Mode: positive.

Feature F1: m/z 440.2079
large [above 25% of base peak] | 147.0443 [C9H7O2+], 148.1123 [C10H14N+], 177.0549 [C10H9O3+], 311.1654 [C15H28NaO3S+]
small [below 25%] | 72.0811 [C4H10N+], 81.0701 [C6H9+], 85.0286 [C4H5O2+], 85.0650 [C5H9O+], 86.0967 [C5H12N+], 93.0700 [C7H9+], 95.0856 [C7H11+], 99.0441 [C5H7O2+], 105.0700 [C8H9+], 107.0857 [C8H11+], 109.0652 [C7H9O+], 109.1013 [C8H13+], 116.0708 [C5H10NO2+], 121.1013 [C9H13+], 123.0805 [C8H11O+], 124.0393 [C6H6NO2+], 125.0962 [C8H13O+], 126.0222 [C2H8NO3S+], 133.1014 [C10H13+], 135.0807 [C9H11O+], 145.0288, 151.0756 [C9H11O2+], 152.0322 [C5H7NNaO3+], 159.1171 [C12H15+], 184.0041, 204.1022 [C12H14NO2+], 235.1443, 263.1986 [C15H28NaO2+], 265.1549, 293.1862, 342.2644, 360.2749
What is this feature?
Likely formula C20H35NO6S ([M+Na]+, ion C20H35NNaO6S+). Another ion of the same compound would help confirm this. Estimated probability 0.83. It comes off at 3.1 min.

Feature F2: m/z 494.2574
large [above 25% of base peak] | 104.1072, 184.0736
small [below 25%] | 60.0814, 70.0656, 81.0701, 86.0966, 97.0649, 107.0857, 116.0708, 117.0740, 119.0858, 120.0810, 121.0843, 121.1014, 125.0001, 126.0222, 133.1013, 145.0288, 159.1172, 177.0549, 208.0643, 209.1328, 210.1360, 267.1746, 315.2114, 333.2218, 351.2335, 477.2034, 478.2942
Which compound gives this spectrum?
Low-mass fragments fit 120.0810 C8H10N+, 116.0708 C5H10NO2+, 104.1072 C5H14NO+, 86.0966 C5H12N+. Commonly read as 104.1072 (choline), though other structures fit. Tentative formulas, best first: C26H40NO6S+ (score 0.46, explains 93%). It comes off at 3.2 min.

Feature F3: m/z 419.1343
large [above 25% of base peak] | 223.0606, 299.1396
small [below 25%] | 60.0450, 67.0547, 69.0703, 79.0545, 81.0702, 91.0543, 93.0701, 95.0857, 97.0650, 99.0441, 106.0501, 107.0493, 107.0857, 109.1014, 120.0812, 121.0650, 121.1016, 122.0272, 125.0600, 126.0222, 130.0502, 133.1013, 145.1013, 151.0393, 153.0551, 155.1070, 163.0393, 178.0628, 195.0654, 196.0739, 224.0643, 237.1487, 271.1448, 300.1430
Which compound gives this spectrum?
Low-mass fragments fit 155.1070 C9H15O2+, 153.0551 C8H9O3+, 133.1013 C10H13+, 130.0502 C5H8NO3+, 125.0600 C7H9O2+, 121.0650 C8H9O+, 109.1014 C8H13+, 107.0857 C8H11+, 106.0501 C3H8NO3+, 99.0441 C5H7O2+, 97.0650 C6H9O+, 95.0857 C7H11+, 93.0701 C7H9+, 91.0543 C7H7+, 81.0702 C6H9+, 79.0545 C6H7+, 69.0703 C5H9+, 67.0547 C5H7+, 60.0450 C2H6NO+. It comes off at 3.2 min.

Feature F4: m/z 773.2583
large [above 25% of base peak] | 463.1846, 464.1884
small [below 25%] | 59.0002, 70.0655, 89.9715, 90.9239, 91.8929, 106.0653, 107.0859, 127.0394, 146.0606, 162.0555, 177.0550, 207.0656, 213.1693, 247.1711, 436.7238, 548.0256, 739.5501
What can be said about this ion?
Low-mass fragments fit 127.0394 C6H7O3+, 107.0859 C8H11+, 106.0653 C7H8N+, 70.0655 C4H8N+. It comes off at 3.3 min.

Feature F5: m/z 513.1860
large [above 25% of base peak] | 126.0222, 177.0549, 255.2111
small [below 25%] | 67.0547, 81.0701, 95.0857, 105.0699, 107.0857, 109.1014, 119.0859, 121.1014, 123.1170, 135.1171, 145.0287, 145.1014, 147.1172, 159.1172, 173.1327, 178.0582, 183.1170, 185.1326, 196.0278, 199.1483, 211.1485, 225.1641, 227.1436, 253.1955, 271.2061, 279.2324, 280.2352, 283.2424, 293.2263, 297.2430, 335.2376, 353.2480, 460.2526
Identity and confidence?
Low-mass fragments fit 159.1172 C12H15+, 147.1172 C11H15+, 145.1014 C11H13+, 121.1014 C9H13+, 109.1014 C8H13+, 95.0857 C7H11+, 81.0701 C6H9+. It comes off at 3.3 min.

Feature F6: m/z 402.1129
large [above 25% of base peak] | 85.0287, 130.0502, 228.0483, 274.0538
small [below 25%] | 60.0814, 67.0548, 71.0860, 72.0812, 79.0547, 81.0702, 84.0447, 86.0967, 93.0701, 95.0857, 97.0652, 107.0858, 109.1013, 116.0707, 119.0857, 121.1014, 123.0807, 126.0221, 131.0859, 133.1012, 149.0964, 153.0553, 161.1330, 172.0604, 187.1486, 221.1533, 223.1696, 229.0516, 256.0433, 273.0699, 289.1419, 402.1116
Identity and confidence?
Tentative formulas, best first: C19H20N3O5S+ (score 0.63, explains 100%). The first would be C19H19N3O5S as [M+H]+. Under C19H20N3O5S+: peaks explained: 274.0538 C14H12NO3S+, 273.0699 C14H13N2O2S+, 256.0433 C14H10NO2S+, 228.0483 C13H10NOS+, 172.0604 C7H10NO4+, 153.0553 C8H9O3+, 149.0964 C10H13O+, 133.1012 C10H13+, 131.0859 C10H11+, 130.0502 C5H8NO3+, 126.0221 C2H8NO3S+, 123.0807 C8H11O+, 121.1014 C9H13+, 119.0857 C9H11+, 116.0707 C5H10NO2+, 109.1013 C8H13+, 107.0858 C8H11+, 97.0652 C6H9O+, 95.0857 C7H11+, 93.0701 C7H9+, 86.0967 C5H12N+, 85.0287 C4H5O2+, 84.0447 C4H6NO+, 81.0702 C6H9+, 79.0547 C6H7+, 72.0812 C4H10N+, 71.0860 C5H11+, 67.0548 C5H7+, 60.0814 C3H10N+. It comes off at 3.4 min.

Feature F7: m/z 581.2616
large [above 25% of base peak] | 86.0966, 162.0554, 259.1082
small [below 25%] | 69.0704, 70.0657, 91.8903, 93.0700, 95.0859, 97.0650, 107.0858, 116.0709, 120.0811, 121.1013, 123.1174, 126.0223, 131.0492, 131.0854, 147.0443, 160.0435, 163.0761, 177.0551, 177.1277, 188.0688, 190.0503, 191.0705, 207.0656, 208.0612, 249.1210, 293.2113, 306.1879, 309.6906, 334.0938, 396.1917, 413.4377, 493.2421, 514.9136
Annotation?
Low-mass fragments fit 121.1013 C9H13+, 120.0811 C8H10N+, 116.0709 C5H10NO2+, 107.0858 C8H11+, 95.0859 C7H11+, 93.0700 C7H9+, 86.0966 C5H12N+, 70.0657 C4H8N+, 69.0704 C5H9+. Commonly read as 86.0966 (leucine or isoleucine immonium), though other structures fit. Tentative formulas, best first: C30H37N4O8+ (score 0.13, explains 92%). It comes off at 3.5 min.

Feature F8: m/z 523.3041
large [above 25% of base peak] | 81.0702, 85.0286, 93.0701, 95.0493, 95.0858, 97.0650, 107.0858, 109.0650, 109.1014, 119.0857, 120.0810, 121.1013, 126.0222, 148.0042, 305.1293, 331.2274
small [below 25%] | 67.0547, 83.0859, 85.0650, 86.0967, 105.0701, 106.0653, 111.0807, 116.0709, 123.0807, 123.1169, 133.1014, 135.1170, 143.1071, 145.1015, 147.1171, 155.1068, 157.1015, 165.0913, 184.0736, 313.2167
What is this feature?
Low-mass fragments fit 165.0913 C10H13O2+, 157.1015 C12H13+, 155.1068 C9H15O2+, 147.1171 C11H15+, 145.1015 C11H13+, 143.1071 C8H15O2+, 135.1170 C10H15+, 133.1014 C10H13+, 123.1169 C9H15+, 123.0807 C8H11O+, 121.1013 C9H13+, 120.0810 C8H10N+, 119.0857 C9H11+, 116.0709 C5H10NO2+, 111.0807 C7H11O+, 109.1014 C8H13+, 109.0650 C7H9O+, 107.0858 C8H11+, 106.0653 C7H8N+, 105.0701 C8H9+, 97.0650 C6H9O+, 95.0858 C7H11+, 95.0493 C6H7O+, 93.0701 C7H9+, 86.0967 C5H12N+, 85.0650 C5H9O+, 85.0286 C4H5O2+, 83.0859 C6H11+, 81.0702 C6H9+, 67.0547 C5H7+. Commonly read as 120.0810 (phenylalanine immonium), though other structures fit. It comes off at 3.5 min.

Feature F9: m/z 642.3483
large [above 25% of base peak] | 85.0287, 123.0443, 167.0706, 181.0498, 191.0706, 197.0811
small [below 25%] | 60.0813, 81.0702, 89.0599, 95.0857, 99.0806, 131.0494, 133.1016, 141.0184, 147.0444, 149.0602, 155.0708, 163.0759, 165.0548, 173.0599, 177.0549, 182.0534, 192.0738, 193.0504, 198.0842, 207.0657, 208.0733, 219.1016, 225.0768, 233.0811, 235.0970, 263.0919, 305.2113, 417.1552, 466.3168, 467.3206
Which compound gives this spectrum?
Mass differences fit C6H8O6 to 466.3168. Low-mass fragments fit 167.0706 C9H11O3+, 155.0708 C8H11O3+, 141.0184 C6H5O4+, 133.1016 C10H13+, 123.0443 C7H7O2+, 99.0806 C6H11O+, 95.0857 C7H11+, 89.0599 C4H9O2+, 85.0287 C4H5O2+, 81.0702 C6H9+, 60.0813 C3H10N+. Commonly read as 85.0287 (the acylcarnitine marker), though other structures fit. Tentative formulas, best first: C32H52NO12+ (score 0.23, explains 97%). It comes off at 3.6 min.

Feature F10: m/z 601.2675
large [above 25% of base peak] | 86.0967 [C5H12N+], 299.1395 [C17H19N2O3+]
small [below 25%] | 60.0813, 70.0655 [C4H8N+], 71.0859 [C5H11+], 85.0286, 91.8925, 109.1014 [C8H13+], 116.0709 [C5H10NO2+], 118.0326, 120.0810 [C8H10N+], 122.0273, 126.0220, 131.0706 [C6H11O3+], 135.1169, 147.0444, 147.1171 [C11H15+], 165.0914 [C10H13O2+], 177.0551, 198.0767, 198.0918, 215.0700 [C13H11O3+], 229.1546, 232.0973 [C13H14NO3+], 243.1134 [C14H15N2O2+], 263.1395 [C14H19N2O3+], 285.1239 [C16H17N2O3+], 300.1436, 300.1578, 301.1549, 303.1344 [C16H19N2O4+], 311.1599 [C15H23N2O5+], 339.1553, 345.1814 [C19H25N2O4+], 346.1855, 373.1766 [C20H25N2O5+]
Annotation?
Ion formula probably C33H37N4O7+. Estimated probability 0.55. It comes off at 3.9 min.

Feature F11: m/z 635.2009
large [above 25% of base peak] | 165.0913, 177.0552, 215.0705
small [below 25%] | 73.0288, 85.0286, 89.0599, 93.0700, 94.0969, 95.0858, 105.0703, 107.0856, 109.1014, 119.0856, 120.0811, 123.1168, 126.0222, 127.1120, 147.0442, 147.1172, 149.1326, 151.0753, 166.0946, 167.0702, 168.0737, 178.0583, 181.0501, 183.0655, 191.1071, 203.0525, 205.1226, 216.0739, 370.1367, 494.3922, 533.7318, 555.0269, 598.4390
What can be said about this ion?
Low-mass fragments fit 165.0913 C10H13O2+, 149.1326 C11H17+, 147.1172 C11H15+, 127.1120 C8H15O+, 123.1168 C9H15+, 120.0811 C8H10N+, 119.0856 C9H11+, 109.1014 C8H13+, 107.0856 C8H11+, 105.0703 C8H9+, 95.0858 C7H11+, 93.0700 C7H9+, 89.0599 C4H9O2+, 85.0286 C4H5O2+, 73.0288 C3H5O2+. Tentative formulas, best first: C34H32N2NaO9+ (score 0.20, explains 91%). It comes off at 3.9 min.

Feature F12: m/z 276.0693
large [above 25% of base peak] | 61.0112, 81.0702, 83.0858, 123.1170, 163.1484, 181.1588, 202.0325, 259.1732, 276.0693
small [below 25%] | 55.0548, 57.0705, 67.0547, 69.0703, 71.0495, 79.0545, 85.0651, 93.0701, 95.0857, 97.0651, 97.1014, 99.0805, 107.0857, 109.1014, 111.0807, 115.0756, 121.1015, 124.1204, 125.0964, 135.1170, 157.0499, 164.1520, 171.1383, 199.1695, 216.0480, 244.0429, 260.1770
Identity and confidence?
Mass differences fit C2H4O2 to 216.0480. Low-mass fragments fit 111.0807 C7H11O+, 107.0857 C8H11+, 97.0651 C6H9O+, 95.0857 C7H11+, 93.0701 C7H9+, 85.0651 C5H9O+, 81.0702 C6H9+, 79.0545 C6H7+, 71.0495 C4H7O+, 69.0703 C5H9+, 67.0547 C5H7+, 57.0705 C4H9+, 55.0548 C4H7+. It comes off at 3.9 min.

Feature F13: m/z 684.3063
large [above 25% of base peak] | 126.0222 [C2H8NO3S+], 151.0757 [C9H11O2+], 191.1070 [C12H15O2+]
small [below 25%] | 59.0497, 69.0703, 81.0702 [C6H9+], 89.0598 [C4H9O2+], 93.0701, 95.0858 [C7H11+], 107.0855, 109.1014 [C8H13+], 121.1015, 123.1171, 135.1171 [C10H15+], 147.1172, 149.0963, 149.1329 [C11H17+], 152.0790, 163.1121, 165.0915 [C10H13O2+], 175.0758 [C11H11O2+], 177.0913 [C11H13O2+], 177.1281, 192.1105, 203.1069, 205.1228 [C13H17O2+], 206.1260, 217.0864 [C13H13O3+], 222.0804 [C8H16NO4S+], 233.1904, 234.0797 [C9H16NO4S+], 245.1904, 247.0970 [C14H15O4+], 248.0959, 290.1427, 358.2058 [C18H32NO4S+]
What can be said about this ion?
Ion formula probably C33H50NO12S+. Another ion of the same compound would help confirm this. Estimated probability 0.78. It comes off at 4.0 min.

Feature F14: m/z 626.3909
large [above 25% of base peak] | 81.0702 [C6H9+], 141.0184 [C6H5O4+], 379.3007, 397.3109 [C27H41O2+], 398.3133, 415.3218 [C27H43O3+], 433.3323 [C27H45O4+]
small [below 25%] | 67.0547 [C5H7+], 69.0703 [C5H9+], 85.0286 [C4H5O2+], 86.0967, 95.0856 [C7H11+], 97.0649 [C6H9O+], 99.0807 [C6H11O+], 107.0857 [C8H11+], 109.1013 [C8H13+], 119.0858 [C9H11+], 121.0651 [C8H9O+], 121.1011 [C9H13+], 133.1016 [C10H13+], 143.0858 [C11H11+], 145.1015 [C11H13+], 147.0445 [C9H7O2+], 159.1172 [C12H15+], 161.1330 [C12H17+], 175.1115 [C12H15O+], 177.0548 [C10H9O3+], 209.1326 [C16H17+], 223.1483 [C17H19+], 227.1440 [C16H19O+], 241.1590 [C17H21O+], 249.1639 [C19H21+], 255.2113 [C19H27+], 267.1748 [C19H23O+], 416.3253, 434.3354
Identity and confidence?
Ion formula probably C33H56NO10+. Estimated probability 0.70. It comes off at 4.0 min.

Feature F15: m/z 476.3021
large [above 25% of base peak] | 60.0814 [C3H10N+], 85.0287 [C4H5O2+], 476.3018 [precursor]
small [below 25%] | 67.0547 [C5H7+], 79.0546 [C6H7+], 81.0703 [C6H9+], 86.0320, 91.0544 [C7H7+], 93.0701 [C7H9+], 95.0494 [C6H7O+], 95.0857 [C7H11+], 97.1013 [C7H13+], 104.9446, 105.0703 [C8H9+], 107.0859 [C8H11+], 109.0650 [C7H9O+], 109.1014 [C8H13+], 117.0702 [C9H9+], 119.0856 [C9H11+], 121.0650 [C8H9O+], 121.1015 [C9H13+], 123.1170 [C9H15+], 129.0700 [C10H9+], 131.0857 [C10H11+], 133.1015 [C10H13+], 141.0182 [C6H5O4+], 144.1023 [C7H14NO2+], 145.1016 [C11H13+], 147.1171 [C11H15+], 157.1016 [C12H13+], 159.1171 [C12H15+], 171.1171 [C13H15+], 201.1274 [C14H17O+], 277.2171 [C18H29O2+], 303.9356, 304.2637 [C20H34NO+]
Best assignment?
A weak lead: CAR 20:6;O2, C27H41NO6, [M+H]+. Estimated probability 0.69. It comes off at 4.1 min.

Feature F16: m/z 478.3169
large [above 25% of base peak] | 85.0287 [C4H5O2+], 123.0555, 478.3162 [precursor]
small [below 25%] | 57.0705 [C4H9+], 60.0813 [C3H10N+], 67.0547 [C5H7+], 69.0703 [C5H9+], 79.0546 [C6H7+], 81.0702 [C6H9+], 91.0544 [C7H7+], 93.0701 [C7H9+], 95.0857 [C7H11+], 105.0700 [C8H9+], 109.1016 [C8H13+], 119.0859 [C9H11+], 121.1012 [C9H13+], 123.0443 [C7H7O2+], 126.0223, 131.0859 [C10H11+], 133.1015 [C10H13+], 141.0184 [C6H5O4+], 144.1021 [C7H14NO2+], 145.1015 [C11H13+], 146.0607 [C9H8NO+], 154.0032, 159.0162, 171.1172 [C13H15+], 287.9931, 299.2372 [C21H31O+], 302.2114 [C19H28NO2+], 304.2277 [C19H30NO2+], 306.2787, 319.2274 [C20H31O3+], 352.8326, 360.2740, 424.8596
Identity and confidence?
Ion formula probably C27H44NO6+. Estimated probability 0.77. It comes off at 4.1 min.

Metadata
Organism or sample type: Mus musculus
Mass spectrometer: Q Exactive
Preparation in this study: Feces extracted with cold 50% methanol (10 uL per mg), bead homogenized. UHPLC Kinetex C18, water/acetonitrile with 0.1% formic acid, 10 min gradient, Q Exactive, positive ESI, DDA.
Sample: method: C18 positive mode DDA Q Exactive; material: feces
Study: Maternal Infant Mouse Antibiotics
